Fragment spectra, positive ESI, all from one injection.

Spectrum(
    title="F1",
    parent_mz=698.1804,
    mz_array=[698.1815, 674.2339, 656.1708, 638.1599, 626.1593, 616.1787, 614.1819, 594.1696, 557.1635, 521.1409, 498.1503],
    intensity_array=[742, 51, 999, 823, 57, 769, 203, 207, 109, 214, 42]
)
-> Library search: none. No confident formula. Precursor loses C2H2O to 656.1708, C2H4O2 to 638.1599. RT 44 s.

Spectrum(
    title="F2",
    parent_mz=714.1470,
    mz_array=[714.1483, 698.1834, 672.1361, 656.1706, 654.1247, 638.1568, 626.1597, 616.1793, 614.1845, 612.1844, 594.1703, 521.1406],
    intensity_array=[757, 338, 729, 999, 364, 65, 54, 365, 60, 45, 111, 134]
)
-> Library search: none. No confident formula. Precursor loses C2H2O to 672.1361, C2H4O2 to 654.1247. RT 63 s.

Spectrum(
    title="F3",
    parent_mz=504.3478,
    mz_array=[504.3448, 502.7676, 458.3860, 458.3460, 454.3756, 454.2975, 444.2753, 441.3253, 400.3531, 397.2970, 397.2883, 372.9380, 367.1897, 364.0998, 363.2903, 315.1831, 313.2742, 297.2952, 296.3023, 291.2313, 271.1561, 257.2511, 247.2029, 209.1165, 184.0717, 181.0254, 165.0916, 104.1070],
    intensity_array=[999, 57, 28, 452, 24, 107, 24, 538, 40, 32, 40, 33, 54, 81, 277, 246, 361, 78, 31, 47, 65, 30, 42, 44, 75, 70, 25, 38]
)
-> Tentative composition C26H51NO6P+. A better scan would help confirm this. RT 95 s.

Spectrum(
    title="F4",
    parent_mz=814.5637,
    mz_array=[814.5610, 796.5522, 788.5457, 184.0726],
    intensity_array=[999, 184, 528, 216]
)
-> Likely the lipid PC 36:4;O2 (C44H80NO10P, [M+H]+). (p = 0.71). RT 222 s.
Peak assignments: 814.5610 C44H81NO10P+ precursor; 796.5522 C44H79NO9P+ (loss of H2O); 788.5457 C42H79NO10P+ (loss of C2H2); 184.0726 C5H15NO4P+

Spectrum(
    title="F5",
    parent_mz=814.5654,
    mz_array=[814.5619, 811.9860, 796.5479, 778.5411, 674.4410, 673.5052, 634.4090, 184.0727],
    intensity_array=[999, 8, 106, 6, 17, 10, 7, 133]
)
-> Tentative composition C44H81NO10P+. (p = 0.83). RT 255 s.
Peak assignments: 814.5619 C44H81NO10P+ precursor; 796.5479 C44H79NO9P+ (loss of H2O); 778.5411 C44H77NO8P+ (loss of 2 H2O); 674.4410 C35H65NO9P+; 634.4090 C32H61NO9P+; 184.0727 C5H15NO4P+

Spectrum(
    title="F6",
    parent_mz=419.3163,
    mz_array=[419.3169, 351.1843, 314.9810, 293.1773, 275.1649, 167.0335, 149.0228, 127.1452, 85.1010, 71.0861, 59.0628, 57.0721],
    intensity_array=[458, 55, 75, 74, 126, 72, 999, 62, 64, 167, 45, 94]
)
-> Composition C26H43O4+; not identified further. A better scan would help confirm this. (p = 0.92). RT 276 s.
Structure candidates for C26H42O4 [M+H]+, most likely first: Diisononyl phthalate, CC(C)CCCCCCOC(=O)c1ccccc1C(=O)OCCCCCCC(C)C (0.23); bis(3,4,4-trimethylhexyl) benzene-1,2-dicarboxylate, CCC(C)(C)C(C)CCOC(=O)c1ccccc1C(=O)OCCC(C)C(C)(C)CC (0.04); bis(4,5-dimethylheptyl) benzene-1,2-dicarboxylate, CCC(C)C(C)CCCOC(=O)c1ccccc1C(=O)OCCCC(C)C(C)CC (0.03); not listed (0.70)
Peak assignments: 419.3169 C26H43O4+ precursor; 275.1649 C17H23O3+; 167.0335 C8H7O4+; 149.0228 C8H5O3+; 85.1010 C6H13+; 71.0861 C5H11+

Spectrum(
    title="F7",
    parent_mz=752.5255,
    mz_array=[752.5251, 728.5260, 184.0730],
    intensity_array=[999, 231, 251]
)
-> Likely formula C42H74NO8P ([M+H]+, ion C42H75NO8P+). (p = 0.75). RT 311 s.
Peak assignments: 752.5251 C42H75NO8P+ precursor; 184.0730 C5H15NO4P+

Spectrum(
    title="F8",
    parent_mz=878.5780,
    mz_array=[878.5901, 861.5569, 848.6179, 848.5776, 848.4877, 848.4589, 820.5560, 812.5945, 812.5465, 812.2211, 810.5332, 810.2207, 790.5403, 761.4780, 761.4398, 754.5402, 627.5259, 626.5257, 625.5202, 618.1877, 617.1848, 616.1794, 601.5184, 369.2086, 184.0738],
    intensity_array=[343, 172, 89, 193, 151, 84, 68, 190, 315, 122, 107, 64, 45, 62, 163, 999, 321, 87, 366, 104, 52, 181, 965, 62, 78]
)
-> Tentative composition C45H85NO13P+. Likely class: Glycerophospholipids. (p = 0.74). RT 324 s.
Peak assignments: 812.5465 C44H79NO10P+ (loss of CH6O3); 761.4780 C43H70O9P+; 754.5402 C42H77NO8P+; 601.5184 C39H69O4+; 184.0738 C5H15NO4P+

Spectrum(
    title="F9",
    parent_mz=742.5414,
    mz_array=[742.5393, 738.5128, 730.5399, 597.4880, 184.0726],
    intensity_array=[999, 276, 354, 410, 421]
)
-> Tentative composition C41H77NO8P+. A better scan would help confirm this. (p = 0.78). RT 340 s.
Peak assignments: 742.5393 C41H77NO8P+ precursor; 184.0726 C5H15NO4P+

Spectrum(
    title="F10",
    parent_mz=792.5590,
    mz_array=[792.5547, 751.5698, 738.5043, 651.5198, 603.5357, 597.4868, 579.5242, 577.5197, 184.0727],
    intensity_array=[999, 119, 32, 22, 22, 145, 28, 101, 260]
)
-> Tentative composition C45H79NO8P+. A better scan would help confirm this. (p = 0.75). RT 351 s.
Peak assignments: 792.5547 C45H79NO8P+ precursor; 738.5043 C41H73NO8P+ (loss of C4H6); 603.5357 C39H71O4+; 577.5197 C37H69O4+; 184.0727 C5H15NO4P+

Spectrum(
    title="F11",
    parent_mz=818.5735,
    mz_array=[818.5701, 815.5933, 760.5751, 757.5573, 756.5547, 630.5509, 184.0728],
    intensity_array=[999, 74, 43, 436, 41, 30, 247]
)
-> Tentative composition C47H81NO8P+. A better scan would help confirm this. RT 359 s.

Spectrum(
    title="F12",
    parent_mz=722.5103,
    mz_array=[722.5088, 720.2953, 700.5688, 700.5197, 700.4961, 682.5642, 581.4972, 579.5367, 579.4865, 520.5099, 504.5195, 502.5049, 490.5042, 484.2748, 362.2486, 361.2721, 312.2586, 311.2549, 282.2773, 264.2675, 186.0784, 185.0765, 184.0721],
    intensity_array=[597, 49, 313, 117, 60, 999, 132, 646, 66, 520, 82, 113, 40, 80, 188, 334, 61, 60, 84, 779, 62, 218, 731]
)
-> Tentative composition C41H73NO7P+. A better scan would help confirm this. (p = 0.88). RT 370 s.
Peak assignments: 722.5088 C41H73NO7P+ precursor; 579.5367 C37H71O4+; 520.5099 C34H66NO2+; 362.2486 C25H32NO+; 361.2721 C23H37O3+; 264.2675 C18H34N+; 184.0721 C9H12O4+•

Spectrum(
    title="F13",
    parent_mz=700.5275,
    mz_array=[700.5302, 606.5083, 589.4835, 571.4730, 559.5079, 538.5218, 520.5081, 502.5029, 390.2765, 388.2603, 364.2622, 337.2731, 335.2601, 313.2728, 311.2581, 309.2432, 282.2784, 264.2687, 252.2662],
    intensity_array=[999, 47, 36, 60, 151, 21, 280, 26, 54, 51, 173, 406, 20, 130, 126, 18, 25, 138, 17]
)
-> Likely the lipid PE O-34:3 (C39H74NO7P, [M+H]+). (p = 0.83). RT 408 s.
Peak assignments: 700.5302 C39H75NO7P+ precursor; 571.4730 C37H63O4+; 559.5079 C37H67O3+; 538.5218 C34H68NO3+; 520.5081 C34H66NO2+; 390.2765 C20H41NO4P+; 388.2603 C20H39NO4P+; 337.2731 C21H37O3+; 313.2728 C19H37O3+; 311.2581 C19H35O3+; 309.2432 C19H33O3+; 282.2784 C18H36NO+; 264.2687 C18H34N+

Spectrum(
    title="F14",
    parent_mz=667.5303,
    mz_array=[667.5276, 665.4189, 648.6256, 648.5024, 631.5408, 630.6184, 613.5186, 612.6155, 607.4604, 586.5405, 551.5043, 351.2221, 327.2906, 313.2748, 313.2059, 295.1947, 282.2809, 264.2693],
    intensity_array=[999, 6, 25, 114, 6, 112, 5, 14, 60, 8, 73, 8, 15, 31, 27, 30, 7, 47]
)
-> Tentative composition C41H72NaO5+. A better scan would help confirm this. RT 471 s.

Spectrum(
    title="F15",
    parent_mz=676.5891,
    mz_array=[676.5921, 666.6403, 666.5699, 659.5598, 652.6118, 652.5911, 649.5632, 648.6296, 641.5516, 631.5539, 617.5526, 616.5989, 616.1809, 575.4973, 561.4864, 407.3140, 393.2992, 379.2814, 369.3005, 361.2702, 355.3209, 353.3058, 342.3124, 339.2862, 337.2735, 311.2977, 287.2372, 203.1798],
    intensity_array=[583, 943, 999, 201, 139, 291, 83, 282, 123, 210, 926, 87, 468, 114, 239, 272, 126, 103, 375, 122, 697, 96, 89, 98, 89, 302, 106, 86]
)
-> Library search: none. No confident formula. Precursor loses NH3 to 659.5598, H2O + NH3 to 641.5516. RT 496 s.

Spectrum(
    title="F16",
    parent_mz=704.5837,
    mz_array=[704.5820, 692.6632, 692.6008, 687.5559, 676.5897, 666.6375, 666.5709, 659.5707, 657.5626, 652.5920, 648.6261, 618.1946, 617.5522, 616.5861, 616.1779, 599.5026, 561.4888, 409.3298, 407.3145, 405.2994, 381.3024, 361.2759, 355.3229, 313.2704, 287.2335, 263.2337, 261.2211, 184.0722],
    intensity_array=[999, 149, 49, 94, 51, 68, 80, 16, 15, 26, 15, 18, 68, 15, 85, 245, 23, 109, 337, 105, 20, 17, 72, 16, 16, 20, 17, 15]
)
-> Tentative composition C43H78NO6+. A better scan would help confirm this. (p = 0.81). RT 496 s.
Peak assignments: 704.5820 C43H78NO6+ precursor; 687.5559 C43H75O6+ (loss of NH3); 676.5897 C42H78NO5+ (loss of CO); 617.5522 C40H73O4+ (loss of C3H5NO2); 599.5026 C39H67O4+; 561.4888 C36H65O4+; 409.3298 C25H45O4+; 407.3145 C25H43O4+; 405.2994 C25H41O4+; 355.3229 C25H41N+•; 261.2211 C18H29O+

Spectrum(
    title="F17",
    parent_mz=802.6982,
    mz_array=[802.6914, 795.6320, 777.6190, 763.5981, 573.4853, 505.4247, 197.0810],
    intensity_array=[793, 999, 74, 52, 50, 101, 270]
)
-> Tentative composition C50H92NO6+. A better scan would help confirm this. RT 571 s.

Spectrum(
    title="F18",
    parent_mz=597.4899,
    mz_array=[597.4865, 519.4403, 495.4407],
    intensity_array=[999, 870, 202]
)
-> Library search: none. Tentative formulas, best first: C39H65O4+, score 0.65. If right, neutral C39H64O4, [M+H]+. Assuming C39H65O4+: fragments: 519.4403 C33H59O4+, 495.4407 C31H59O4+. Precursor loses C6H6 to 519.4403. RT 590 s.

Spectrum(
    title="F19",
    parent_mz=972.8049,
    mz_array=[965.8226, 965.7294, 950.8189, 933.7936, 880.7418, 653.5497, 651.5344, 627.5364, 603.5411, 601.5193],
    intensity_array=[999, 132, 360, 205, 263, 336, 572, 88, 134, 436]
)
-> Composition C61H107NNaO6+; not identified further. This ion alone may not settle the call. (p = 0.94). RT 620 s.
Peak assignments: 933.7936 C61H105O6+ (loss of H2NNa); 880.7418 C56H98NO6+ (loss of C5H9Na); 627.5364 C41H71O4+

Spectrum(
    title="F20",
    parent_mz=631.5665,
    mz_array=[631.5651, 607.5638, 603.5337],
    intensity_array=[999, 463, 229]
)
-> Tentative composition C41H75O4+. RT 651 s.

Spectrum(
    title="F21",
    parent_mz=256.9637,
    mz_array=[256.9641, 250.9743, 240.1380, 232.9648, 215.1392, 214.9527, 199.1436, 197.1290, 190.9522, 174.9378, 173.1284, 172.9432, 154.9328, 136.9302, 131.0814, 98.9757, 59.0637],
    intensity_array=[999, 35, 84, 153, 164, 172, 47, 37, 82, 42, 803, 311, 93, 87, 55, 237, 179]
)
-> Likely inorganic or metal-containing ion. (p = 0.80). RT 790 s.

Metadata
Organism or sample type: Rattus norvegicus
Preparation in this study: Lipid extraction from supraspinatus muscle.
This injection: material: supraspinatus muscle; time: 30 days after surgery; health: rotator cuff tear; setting: right shoulder
Dataset: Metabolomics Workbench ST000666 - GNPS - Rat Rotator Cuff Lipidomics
